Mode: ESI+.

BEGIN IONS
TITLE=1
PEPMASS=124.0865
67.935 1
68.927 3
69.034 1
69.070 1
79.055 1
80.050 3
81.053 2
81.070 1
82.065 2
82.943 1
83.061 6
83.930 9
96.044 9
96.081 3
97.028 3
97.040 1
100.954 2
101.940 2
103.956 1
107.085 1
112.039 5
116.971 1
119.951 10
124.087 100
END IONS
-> The ion is C6H10N3+. This scan alone may not settle the call. RT 812 s. CE 30.

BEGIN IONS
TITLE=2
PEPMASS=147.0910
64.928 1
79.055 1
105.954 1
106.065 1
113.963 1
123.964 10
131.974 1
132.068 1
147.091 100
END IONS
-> Likely inorganic or metal-containing ion. RT 812 s. CE 30.

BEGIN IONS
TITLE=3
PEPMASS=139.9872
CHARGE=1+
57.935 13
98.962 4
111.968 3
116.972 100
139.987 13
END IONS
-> Likely inorganic or metal-containing ion. RT 814 s. CE 30.

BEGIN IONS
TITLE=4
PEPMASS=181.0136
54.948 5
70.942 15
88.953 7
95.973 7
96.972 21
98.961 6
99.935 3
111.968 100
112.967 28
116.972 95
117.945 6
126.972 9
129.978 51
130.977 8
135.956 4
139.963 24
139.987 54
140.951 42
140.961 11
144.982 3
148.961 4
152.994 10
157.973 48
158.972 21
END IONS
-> Likely inorganic or metal-containing ion. RT 814 s. CE 30.

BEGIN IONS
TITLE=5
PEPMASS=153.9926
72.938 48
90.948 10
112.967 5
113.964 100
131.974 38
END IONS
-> Likely inorganic or metal-containing ion. RT 812 s. CE 30.

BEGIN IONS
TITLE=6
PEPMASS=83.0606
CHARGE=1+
53.003 8
55.055 11
56.050 100 C3H6N+ loss of HCN
56.991 4
83.061 42 precursor
END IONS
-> Likely formula C4H6N2 ([M+H]+, ion C4H7N2+). RT 814 s. CE 30.
Candidates for C4H6N2 [M+H]+, with the chance of each: Fomepizole, Cc1cn[nH]c1 0.23; 4-methylimidazole, Cc1cnc[nH]1 0.06; 1-Methylimidazole, Cn1ccnc1 0.05; 2-Methylimidazole, Cc1ncc[nH]1 0.04; something else 0.62

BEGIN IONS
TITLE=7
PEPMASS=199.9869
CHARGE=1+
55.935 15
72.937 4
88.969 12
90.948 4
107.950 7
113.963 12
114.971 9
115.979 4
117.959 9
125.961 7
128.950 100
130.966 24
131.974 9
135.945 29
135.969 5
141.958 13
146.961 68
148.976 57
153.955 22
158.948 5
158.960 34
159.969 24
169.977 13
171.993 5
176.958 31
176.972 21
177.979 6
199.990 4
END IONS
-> Likely inorganic or metal-containing ion. RT 812 s. CE 30.

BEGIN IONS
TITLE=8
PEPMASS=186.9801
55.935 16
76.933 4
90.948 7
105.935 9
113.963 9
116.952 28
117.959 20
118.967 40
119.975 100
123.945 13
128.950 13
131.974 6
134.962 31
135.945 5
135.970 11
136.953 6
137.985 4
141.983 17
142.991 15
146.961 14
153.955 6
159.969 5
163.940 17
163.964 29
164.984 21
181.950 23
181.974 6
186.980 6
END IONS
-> Likely inorganic or metal-containing ion. RT 815 s. CE 30.

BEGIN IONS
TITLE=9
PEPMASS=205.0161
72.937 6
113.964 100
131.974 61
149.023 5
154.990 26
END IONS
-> Likely inorganic or metal-containing ion. RT 816 s. CE 30.

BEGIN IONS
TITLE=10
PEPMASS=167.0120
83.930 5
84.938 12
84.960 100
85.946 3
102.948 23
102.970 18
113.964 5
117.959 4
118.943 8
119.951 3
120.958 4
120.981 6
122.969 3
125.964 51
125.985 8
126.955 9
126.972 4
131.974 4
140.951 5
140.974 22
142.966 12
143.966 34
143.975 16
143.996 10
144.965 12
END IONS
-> Likely inorganic or metal-containing ion. The spectrum may be mixed. RT 816 s. CE 30.

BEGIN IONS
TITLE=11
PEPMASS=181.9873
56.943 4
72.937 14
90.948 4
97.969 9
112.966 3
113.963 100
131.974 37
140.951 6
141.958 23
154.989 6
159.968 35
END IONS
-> Likely inorganic or metal-containing ion. The spectrum may be mixed. RT 815 s. CE 30.

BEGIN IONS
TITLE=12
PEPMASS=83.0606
53.003 3
55.055 6
56.050 49 C3H6N+ loss of HCN
69.892 2
69.895 3
73.090 2
83.061 100 precursor
END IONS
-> Likely formula C4H6N2 ([M+H]+, ion C4H7N2+). The spectrum may be mixed. RT 808 s. CE 30.
Candidates for C4H6N2 [M+H]+, with the chance of each: Fomepizole, Cc1cn[nH]c1 0.23; 4-methylimidazole, Cc1cnc[nH]1 0.06; 1-Methylimidazole, Cn1ccnc1 0.05; 2-Methylimidazole, Cc1ncc[nH]1 0.04; something else 0.62

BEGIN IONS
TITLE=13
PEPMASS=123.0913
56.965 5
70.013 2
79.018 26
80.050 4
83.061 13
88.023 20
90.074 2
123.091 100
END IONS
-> By mass alone: 83.061 C4H7N2+, 80.050 C5H6N+. Formula: undetermined. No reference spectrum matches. RT 807 s. CE 30.

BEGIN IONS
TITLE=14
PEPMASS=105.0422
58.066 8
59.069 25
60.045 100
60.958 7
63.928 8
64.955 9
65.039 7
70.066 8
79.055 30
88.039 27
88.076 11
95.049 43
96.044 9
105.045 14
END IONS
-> Best ion formula, uncertain: C4H6N2Na+. Another ion of the same compound would help confirm this. Some main peaks are unassigned, so the spectrum may be mixed. RT 808 s. CE 30.

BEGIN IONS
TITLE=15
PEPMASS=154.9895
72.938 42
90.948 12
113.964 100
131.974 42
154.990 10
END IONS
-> Likely inorganic or metal-containing ion. RT 809 s. CE 30.

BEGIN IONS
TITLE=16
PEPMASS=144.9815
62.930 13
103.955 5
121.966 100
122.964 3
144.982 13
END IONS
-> Likely inorganic or metal-containing ion. RT 812 s. CE 30.

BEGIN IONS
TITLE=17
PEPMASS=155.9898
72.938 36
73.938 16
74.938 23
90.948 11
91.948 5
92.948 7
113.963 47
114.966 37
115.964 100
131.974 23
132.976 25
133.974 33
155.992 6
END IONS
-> Likely inorganic or metal-containing ion. RT 816 s. CE 30.

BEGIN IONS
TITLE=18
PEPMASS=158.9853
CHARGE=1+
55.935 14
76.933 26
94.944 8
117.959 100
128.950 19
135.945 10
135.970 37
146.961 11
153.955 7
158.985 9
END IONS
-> Likely inorganic or metal-containing ion. RT 811 s. CE 30.

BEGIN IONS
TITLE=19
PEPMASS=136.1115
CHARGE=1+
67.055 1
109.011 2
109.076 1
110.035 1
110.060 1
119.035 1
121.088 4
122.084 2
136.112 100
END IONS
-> The ion is C9H14N+. RT 805 s. CE 30.

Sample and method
Organism or sample type: Homo sapiens
Sample: method: positive mode, HSS T3 reversed phase; material: colorectal cancer cells; strain: RKO; treatment: nicotinamide 10 mM for 6 h, then pyruvate deprivation; time: 72 h pyruvate deprivation; genotype: SIRT3 knockdown (shSIRT3)
Data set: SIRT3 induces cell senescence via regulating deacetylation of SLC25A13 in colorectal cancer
